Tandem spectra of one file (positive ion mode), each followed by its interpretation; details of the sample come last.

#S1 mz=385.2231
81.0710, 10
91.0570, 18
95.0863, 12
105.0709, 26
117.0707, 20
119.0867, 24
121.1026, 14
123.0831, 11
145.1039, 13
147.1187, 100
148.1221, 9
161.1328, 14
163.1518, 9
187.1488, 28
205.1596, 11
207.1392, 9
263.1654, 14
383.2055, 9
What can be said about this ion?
Ion C20H33O7+, likely [M+H]+ of C20H32O7; structure open. Estimated probability 0.89. Observed at 3.4 min.
Peak assignments: 263.1654 = C16H23O3+; 207.1392 = C13H19O2+; 205.1596 = C14H21O+; 187.1488 = C14H19+; 161.1328 = C12H17+; 121.1026 = C9H13+; 119.0867 = C9H11+; 117.0707 = C9H9+; 105.0709 = C8H9+; 95.0863 = C7H11+; 81.0710 = C6H9+

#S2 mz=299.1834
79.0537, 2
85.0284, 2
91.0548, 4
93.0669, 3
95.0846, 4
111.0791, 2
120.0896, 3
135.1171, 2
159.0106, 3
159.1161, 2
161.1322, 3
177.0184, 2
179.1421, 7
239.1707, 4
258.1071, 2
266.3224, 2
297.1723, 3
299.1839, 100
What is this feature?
Small ions: 135.1171 C10H15+, 91.0548 C7H7+, 85.0284 C4H5O2+. Formula: undetermined. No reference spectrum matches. Observed at 3.4 min.

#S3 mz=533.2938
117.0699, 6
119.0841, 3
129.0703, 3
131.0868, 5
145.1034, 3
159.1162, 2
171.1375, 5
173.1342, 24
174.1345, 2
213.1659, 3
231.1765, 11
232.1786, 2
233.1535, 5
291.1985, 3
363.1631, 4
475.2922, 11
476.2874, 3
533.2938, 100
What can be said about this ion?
Small ions: 173.1342 C13H17+, 131.0868 C10H11+, 129.0703 C10H9+, 117.0699 C9H9+. Formula: undetermined. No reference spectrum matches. Observed at 3.5 min.

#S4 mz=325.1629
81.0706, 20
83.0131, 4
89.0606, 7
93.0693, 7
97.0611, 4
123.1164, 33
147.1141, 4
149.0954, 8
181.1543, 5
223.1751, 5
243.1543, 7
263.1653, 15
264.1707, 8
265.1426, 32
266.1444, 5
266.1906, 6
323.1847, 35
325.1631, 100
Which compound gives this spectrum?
Best ion formula, uncertain: C15H26NaO6+. This scan alone may not settle the call. Observed at 3.5 min.

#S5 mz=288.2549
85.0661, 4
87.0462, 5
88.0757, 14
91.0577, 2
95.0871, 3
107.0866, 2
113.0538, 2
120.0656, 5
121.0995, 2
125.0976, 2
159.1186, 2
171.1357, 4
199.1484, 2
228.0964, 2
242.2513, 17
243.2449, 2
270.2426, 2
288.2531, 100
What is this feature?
Best ion formula, uncertain: C16H34NO3+. This scan alone may not settle the call. Observed at 3.5 min.

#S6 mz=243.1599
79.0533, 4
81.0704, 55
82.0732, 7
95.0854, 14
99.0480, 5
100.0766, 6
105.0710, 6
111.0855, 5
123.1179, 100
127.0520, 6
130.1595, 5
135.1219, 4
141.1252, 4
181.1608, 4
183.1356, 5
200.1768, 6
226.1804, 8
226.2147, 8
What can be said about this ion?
Ion C13H23O4+, likely [M+H]+ of C13H22O4; structure open. This scan alone may not settle the call. Estimated probability 0.86. Observed at 3.6 min.
Peak assignments: 123.1179 = C9H15+; 105.0710 = C8H9+; 95.0854 = C7H11+; 81.0704 = C6H9+

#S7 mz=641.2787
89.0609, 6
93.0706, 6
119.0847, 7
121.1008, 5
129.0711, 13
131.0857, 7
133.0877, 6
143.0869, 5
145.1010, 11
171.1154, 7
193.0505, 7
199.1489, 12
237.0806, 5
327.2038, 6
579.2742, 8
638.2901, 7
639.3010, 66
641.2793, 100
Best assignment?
Small ions: 143.0869 C11H11+, 131.0857 C10H11+, 129.0711 C10H9+, 93.0706 C7H9+, 89.0609 C4H9O2+. Formula: undetermined. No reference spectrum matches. Observed at 3.6 min.

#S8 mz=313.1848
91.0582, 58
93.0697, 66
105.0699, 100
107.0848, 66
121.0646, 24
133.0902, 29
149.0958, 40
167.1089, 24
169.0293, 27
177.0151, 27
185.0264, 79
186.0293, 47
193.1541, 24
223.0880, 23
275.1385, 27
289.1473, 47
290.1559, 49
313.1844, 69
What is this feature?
Small ions: 105.0699 C8H9+, 93.0697 C7H9+. Formula: undetermined. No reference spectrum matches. Observed at 3.6 min.

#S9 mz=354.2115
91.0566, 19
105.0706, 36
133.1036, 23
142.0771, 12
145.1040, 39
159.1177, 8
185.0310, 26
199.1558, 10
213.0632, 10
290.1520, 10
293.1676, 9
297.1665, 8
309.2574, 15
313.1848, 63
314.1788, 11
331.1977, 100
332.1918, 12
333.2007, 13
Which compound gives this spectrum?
Small ions: 159.1177 C12H15+, 105.0706 C8H9+. Formula: undetermined. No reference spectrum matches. Observed at 3.6 min.

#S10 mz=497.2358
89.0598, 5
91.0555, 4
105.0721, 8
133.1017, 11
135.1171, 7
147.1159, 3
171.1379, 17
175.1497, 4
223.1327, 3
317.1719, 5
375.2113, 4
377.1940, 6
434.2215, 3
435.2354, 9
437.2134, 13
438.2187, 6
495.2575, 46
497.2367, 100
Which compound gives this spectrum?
Small ions: 135.1171 C10H15+, 133.1017 C10H13+, 91.0555 C7H7+, 89.0598 C4H9O2+. Formula: undetermined. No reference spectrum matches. Observed at 3.7 min.

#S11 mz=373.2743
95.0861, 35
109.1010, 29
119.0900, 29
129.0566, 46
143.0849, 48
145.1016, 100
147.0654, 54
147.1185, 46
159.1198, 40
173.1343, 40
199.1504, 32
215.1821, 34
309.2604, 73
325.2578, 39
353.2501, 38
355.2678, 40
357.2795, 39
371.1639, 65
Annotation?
The ion is C24H37O3+. Observed at 3.7 min.

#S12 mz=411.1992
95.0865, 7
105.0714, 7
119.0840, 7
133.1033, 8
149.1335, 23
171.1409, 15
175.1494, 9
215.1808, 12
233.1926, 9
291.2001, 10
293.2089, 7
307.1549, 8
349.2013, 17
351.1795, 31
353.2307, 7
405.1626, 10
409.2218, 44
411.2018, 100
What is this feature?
Best ion formula, uncertain: C19H32NaO8+. Estimated probability 0.57. Observed at 3.7 min.
Peak assignments: 411.2018 = precursor; 351.1795 = C17H28NaO6+ (C2H4O2 lost); 349.2013 = C18H30NaO5+ (CH2O3 lost); 293.2089 = C16H30NaO3+; 233.1926 = C16H25O+; 215.1808 = C16H23+; 175.1494 = C13H19+; 149.1335 = C11H17+; 105.0714 = C8H9+; 95.0865 = C7H11+

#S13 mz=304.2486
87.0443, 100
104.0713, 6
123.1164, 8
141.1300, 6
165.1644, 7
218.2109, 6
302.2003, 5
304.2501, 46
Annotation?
Best ion formula, uncertain: C16H34NO4+. Estimated probability 0.81. Observed at 3.7 min.
Peak assignments: 304.2501 = precursor; 165.1644 = C12H21+; 104.0713 = C4H10NO2+; 87.0443 = C4H7O2+

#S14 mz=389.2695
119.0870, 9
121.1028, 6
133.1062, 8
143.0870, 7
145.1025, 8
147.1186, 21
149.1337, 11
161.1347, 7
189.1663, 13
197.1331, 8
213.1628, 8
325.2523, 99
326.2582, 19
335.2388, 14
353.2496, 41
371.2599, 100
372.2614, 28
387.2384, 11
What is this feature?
[M+H]+ of C24H36O4; a weak lead is 3,12-Diketocholanic acid, CC(CCC(=O)O)C1CCC2C3CCC4CC(=O)CCC4(C)C3CC(=O)C12C or something close to it. Likely class: Steroids and steroid derivatives. Estimated probability 0.51. Observed at 3.7 min.
Structure candidates for C24H36O4 [M+H]+, most likely first: 0.32 3,12-Diketocholanic acid, CC(CCC(=O)O)C1CCC2C3CCC4CC(=O)CCC4(C)C3CC(=O)C12C; 0.05 7,12-Dioxo-5beta-cholan-24-oic acid, CC(CCC(=O)O)C1CCC2C3C(=O)CC4CCCCC4(C)C3CC(=O)C12C; 0.63 not listed
Peak assignments: 371.2599 = C24H35O3+ (H2O lost); 353.2496 = C24H33O2+ (2 H2O lost); 335.2388 = C24H31O+ (3 H2O lost); 197.1331 = C15H17+; 149.1337 = C11H17+; 147.1186 = C11H15+; 145.1025 = C11H13+; 143.0870 = C11H11+; 121.1028 = C9H13+; 119.0870 = C9H11+

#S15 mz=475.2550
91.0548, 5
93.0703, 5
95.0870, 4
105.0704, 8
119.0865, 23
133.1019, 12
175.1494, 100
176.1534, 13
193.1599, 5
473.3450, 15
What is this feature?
Small ions: 133.1019 C10H13+, 119.0865 C9H11+, 105.0704 C8H9+. Formula: undetermined. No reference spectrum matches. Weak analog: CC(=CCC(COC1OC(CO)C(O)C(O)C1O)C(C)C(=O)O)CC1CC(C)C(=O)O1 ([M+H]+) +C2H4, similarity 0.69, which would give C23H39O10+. Observed at 3.8 min.

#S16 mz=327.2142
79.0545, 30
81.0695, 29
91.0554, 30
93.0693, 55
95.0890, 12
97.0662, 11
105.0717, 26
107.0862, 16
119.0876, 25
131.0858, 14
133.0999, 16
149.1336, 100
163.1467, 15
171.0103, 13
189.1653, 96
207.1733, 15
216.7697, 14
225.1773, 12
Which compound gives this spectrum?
Ion C18H31O5+, likely [M+H]+ of C18H30O5; structure open. This scan alone may not settle the call. Estimated probability 0.91. Observed at 3.8 min.
Peak assignments: 189.1653 = C14H21+; 149.1336 = C11H17+; 131.0858 = C10H11+; 107.0862 = C8H11+; 97.0662 = C6H9O+; 91.0554 = C7H7+; 81.0695 = C6H9+; 79.0545 = C6H7+

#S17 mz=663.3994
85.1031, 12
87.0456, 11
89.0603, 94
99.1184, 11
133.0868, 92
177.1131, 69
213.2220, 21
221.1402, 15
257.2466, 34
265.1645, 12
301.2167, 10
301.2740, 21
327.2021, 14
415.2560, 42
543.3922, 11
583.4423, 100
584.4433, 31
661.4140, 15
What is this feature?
[M+H]+ of C30H62O13S; a weak lead is CCCCCCCCCCCCOCCOCCOCCOCCOCCOCCOCCOCCOCCOS(=O)(=O)O or something close to it. Likely class: Organic sulfuric acids and derivatives. Estimated probability 0.50. Observed at 3.8 min.
Structure candidates for C30H62O13S [M+H]+, most likely first: 0.26 CCCCCCCCCCCCOCCOCCOCCOCCOCCOCCOCCOCCOCCOS(=O)(=O)O; 0.74 not listed
Peak assignments: 583.4423 = C30H63O10+ (SO3 lost); 415.2560 = C18H39O10+; 301.2740 = C18H37O3+; 301.2167 = C20H29O2+; 221.1402 = C10H21O5+; 213.2220 = C14H29O+; 177.1131 = C8H17O4+; 133.0868 = C6H13O3+; 89.0603 = C4H9O2+

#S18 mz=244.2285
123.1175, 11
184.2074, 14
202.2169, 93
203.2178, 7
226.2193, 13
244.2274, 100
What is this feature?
[M+H]+ of C14H29NO2; a weak lead is N-lauroylethanolamine, CCCCCCCCCCCC(=O)NCCO or something close to it. This scan alone may not settle the call. Estimated probability 0.66. Observed at 3.8 min.
Structure candidates for C14H29NO2 [M+H]+, most likely first: 0.28 N-lauroylethanolamine, CCCCCCCCCCCC(=O)NCCO; 0.72 not listed
Peak assignments: 244.2274 = precursor; 202.2169 = C12H28NO+ (C2H2O lost); 184.2074 = C12H26N+ (C2H4O2 lost); 123.1175 = C9H15+

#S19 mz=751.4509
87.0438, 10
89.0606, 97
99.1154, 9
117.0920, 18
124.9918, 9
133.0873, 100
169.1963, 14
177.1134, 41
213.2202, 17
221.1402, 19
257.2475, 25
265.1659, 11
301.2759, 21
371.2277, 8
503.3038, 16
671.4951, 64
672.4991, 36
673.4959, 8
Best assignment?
Best ion formula, uncertain: C34H71O15S+. Estimated probability 0.70. Observed at 3.9 min.
Structure candidates for C34H70O15S [M+H]+, most likely first: 0.30 CCCCCCCCCCCCOCCOCCOCCOCCOCCOCCOCCOCCOCCOCCOCCOS(=O)(=O)O; 0.70 not listed
Peak assignments: 671.4951 = C34H71O12+ (SO3 lost); 301.2759 = C18H37O3+; 265.1659 = C12H25O6+; 257.2475 = C16H33O2+; 221.1402 = C10H21O5+; 177.1134 = C8H17O4+; 169.1963 = C12H25+; 133.0873 = C6H13O3+; 124.9918 = C2H5O4S+; 117.0920 = C6H13O2+; 89.0606 = C4H9O2+; 87.0438 = C4H7O2+

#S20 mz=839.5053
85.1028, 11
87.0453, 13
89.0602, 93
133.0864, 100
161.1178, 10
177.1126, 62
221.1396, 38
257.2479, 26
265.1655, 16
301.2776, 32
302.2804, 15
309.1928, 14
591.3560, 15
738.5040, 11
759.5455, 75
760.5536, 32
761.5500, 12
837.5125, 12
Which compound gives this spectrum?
Losses from the precursor: HPO3 to 759.5455. Small ions: 89.0602 C4H9O2+, 87.0453 C4H7O2+. Formula: undetermined. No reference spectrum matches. Observed at 3.9 min.

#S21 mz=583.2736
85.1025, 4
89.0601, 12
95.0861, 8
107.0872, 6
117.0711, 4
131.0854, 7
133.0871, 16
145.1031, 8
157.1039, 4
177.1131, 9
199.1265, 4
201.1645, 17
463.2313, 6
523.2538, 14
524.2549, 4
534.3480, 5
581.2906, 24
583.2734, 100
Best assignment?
Best ion formula, uncertain: C27H44NaO12+. This scan alone may not settle the call. Estimated probability 0.67. Observed at 3.9 min.
Peak assignments: 583.2734 = precursor; 523.2538 = C25H40NaO10+ (C2H4O2 lost); 463.2313 = C23H36NaO8+; 201.1645 = C15H21+; 177.1131 = C8H17O4+; 133.0871 = C6H13O3+; 131.0854 = C10H11+; 117.0711 = C9H9+; 95.0861 = C7H11+; 89.0601 = C4H9O2+; 85.1025 = C6H13+

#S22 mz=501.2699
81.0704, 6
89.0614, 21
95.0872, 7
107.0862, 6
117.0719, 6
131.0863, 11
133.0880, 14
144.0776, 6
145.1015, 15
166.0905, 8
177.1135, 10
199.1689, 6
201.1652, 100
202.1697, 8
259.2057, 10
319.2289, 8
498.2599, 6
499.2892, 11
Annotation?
The ion is C25H41O10+. This scan alone may not settle the call. Estimated probability 0.91. Observed at 3.9 min.
Peak assignments: 319.2289 = C20H31O3+; 259.2057 = C18H27O+; 201.1652 = C15H21+; 177.1135 = C8H17O4+; 145.1015 = C11H13+; 131.0863 = C10H11+; 107.0862 = C8H11+; 81.0704 = C6H9+

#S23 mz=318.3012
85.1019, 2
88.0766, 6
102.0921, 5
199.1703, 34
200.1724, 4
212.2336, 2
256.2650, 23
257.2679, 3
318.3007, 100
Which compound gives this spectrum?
Ion C18H40NO3+, likely [M+H]+ of C18H39NO3; structure open. Observed at 4.1 min.

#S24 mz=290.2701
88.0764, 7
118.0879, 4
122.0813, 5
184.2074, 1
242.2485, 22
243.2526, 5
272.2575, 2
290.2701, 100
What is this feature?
Ion C16H36NO3+, likely [M+H]+ of C16H35NO3; structure open. Likely class: Organonitrogen compounds. Estimated probability 0.81. Observed at 4.1 min.
Structure candidates for C16H35NO3 [M+H]+, most likely first: 0.46 N,N-bis(2-hydroxyethyl)dodecan-1-amine oxide, CCCCCCCCCCCC[N+]([O-])(CCO)CCO; 0.54 not listed
Peak assignments: 290.2701 = precursor; 242.2485 = C15H32NO+ (CH4O2 lost); 184.2074 = C12H26N+; 122.0813 = C4H12NO3+; 88.0764 = C4H10NO+

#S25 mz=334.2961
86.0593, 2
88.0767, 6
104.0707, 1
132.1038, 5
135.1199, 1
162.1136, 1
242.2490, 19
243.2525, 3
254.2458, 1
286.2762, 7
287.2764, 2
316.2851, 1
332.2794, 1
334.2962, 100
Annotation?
Ion C18H40NO4+, likely [M+H]+ of C18H39NO4; structure open. Estimated probability 0.86. Observed at 4.1 min.
Structure candidates for C18H39NO4 [M+H]+, most likely first: 0.12 CCCCCCCCCCCC[N+]([O-])(CCO)CCOCCO (in silico); 0.12 3-[2,3-dihydroxypropyl(dodecyl)amino]propane-1,2-diol, CCCCCCCCCCCCN(CC(O)CO)CC(O)CO; 0.76 not listed
Peak assignments: 334.2962 = precursor; 316.2851 = C18H38NO3+ (H2O lost); 286.2762 = C17H36NO2+ (CH4O2 lost); 242.2490 = C15H32NO+ (C3H8O3 lost); 162.1136 = C7H16NO3+; 104.0707 = C4H10NO2+; 88.0767 = C4H10NO+

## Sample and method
Source: Homo sapiens
MS platform: maXis
Study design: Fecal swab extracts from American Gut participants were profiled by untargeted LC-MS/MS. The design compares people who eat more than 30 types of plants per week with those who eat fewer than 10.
Run details: material: feces (swab extract); extract: 90% ethanol-water
Project: AMG Veg 500 09222016
